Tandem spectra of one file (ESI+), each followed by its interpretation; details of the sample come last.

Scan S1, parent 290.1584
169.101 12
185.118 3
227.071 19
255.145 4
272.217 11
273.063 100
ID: The ion is C13H24NO6+. A better scan would help confirm this. Some main peaks are unassigned, so the spectrum may be mixed. Observed at 3.5 min.

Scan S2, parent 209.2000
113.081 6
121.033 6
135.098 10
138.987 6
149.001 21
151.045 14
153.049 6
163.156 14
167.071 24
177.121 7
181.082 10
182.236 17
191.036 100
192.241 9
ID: By mass alone: 163.156 C6H19N4O+. No formula scored well. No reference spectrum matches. Observed at 6.3 min.

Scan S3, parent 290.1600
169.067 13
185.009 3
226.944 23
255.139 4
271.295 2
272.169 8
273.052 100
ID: The ion is C13H24NO6+. A better scan would help confirm this. Some main peaks are unassigned, so the spectrum may be mixed. Observed at 6.4 min.

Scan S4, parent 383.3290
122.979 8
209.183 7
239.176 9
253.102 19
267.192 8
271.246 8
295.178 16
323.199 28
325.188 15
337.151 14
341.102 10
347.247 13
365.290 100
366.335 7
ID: Best ion formula, uncertain: C27H43O+. A better scan would help confirm this. Observed at 8.2 min.

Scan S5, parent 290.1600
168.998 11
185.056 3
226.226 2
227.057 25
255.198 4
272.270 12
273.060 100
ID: The ion is C13H24NO6+. A better scan would help confirm this. Some main peaks are unassigned, so the spectrum may be mixed. Observed at 8.7 min.

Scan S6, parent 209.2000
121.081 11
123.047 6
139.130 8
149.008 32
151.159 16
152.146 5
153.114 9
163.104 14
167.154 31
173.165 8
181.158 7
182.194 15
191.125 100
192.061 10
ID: Precursor loses C3H6 to 167.154. By mass alone: 167.154 C10H19N2+. No formula scored well. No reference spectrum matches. Observed at 10.1 min.

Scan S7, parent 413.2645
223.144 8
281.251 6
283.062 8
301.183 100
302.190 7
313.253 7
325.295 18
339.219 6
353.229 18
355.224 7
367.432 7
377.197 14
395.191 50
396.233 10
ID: Best ion formula, uncertain: C24H38NaO4+. A better scan would help confirm this. Observed at 12.2 min.

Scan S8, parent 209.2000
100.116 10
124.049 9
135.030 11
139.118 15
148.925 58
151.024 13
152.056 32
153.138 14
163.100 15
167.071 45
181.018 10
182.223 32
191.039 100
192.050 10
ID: Precursor loses C4H8 to 153.138. By mass alone: 153.138 C9H17N2+. No formula scored well. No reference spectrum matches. Observed at 20.7 min.

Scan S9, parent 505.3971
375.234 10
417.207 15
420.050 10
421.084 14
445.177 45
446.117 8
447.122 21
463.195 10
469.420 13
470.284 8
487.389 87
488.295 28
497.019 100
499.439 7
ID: Precursor loses H2O to 487.389, HCl to 469.420. No formula scored well. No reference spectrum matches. Observed at 21.5 min.

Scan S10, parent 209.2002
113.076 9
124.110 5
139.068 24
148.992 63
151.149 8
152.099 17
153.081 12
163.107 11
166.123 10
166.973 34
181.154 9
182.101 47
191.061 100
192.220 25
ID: No formula scored well. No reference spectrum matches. Observed at 23.1 min.

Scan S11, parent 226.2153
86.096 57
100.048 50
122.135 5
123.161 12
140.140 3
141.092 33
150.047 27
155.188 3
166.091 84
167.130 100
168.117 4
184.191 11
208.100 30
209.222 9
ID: Best ion formula, uncertain: C14H28NO+. Some main peaks are unassigned, so the spectrum may be mixed. Observed at 23.9 min.

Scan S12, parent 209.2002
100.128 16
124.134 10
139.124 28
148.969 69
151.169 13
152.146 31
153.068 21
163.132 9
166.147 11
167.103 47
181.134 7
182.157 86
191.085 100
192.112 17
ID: No formula scored well. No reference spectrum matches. Observed at 25.1 min.

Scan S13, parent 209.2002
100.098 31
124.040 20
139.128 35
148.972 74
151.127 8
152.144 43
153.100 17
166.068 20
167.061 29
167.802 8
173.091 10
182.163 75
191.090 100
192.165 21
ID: No formula scored well. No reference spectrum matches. Observed at 28.4 min.

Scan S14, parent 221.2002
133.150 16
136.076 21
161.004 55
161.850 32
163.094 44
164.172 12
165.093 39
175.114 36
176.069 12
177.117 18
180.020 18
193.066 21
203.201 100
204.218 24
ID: No formula scored well. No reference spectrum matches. Observed at 30.9 min.

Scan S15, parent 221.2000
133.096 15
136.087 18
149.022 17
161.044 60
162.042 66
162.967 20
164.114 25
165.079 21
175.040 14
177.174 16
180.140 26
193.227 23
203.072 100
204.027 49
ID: No formula scored well. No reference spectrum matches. Observed at 34.0 min.

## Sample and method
MS platform: LTQ Velos ETD
Run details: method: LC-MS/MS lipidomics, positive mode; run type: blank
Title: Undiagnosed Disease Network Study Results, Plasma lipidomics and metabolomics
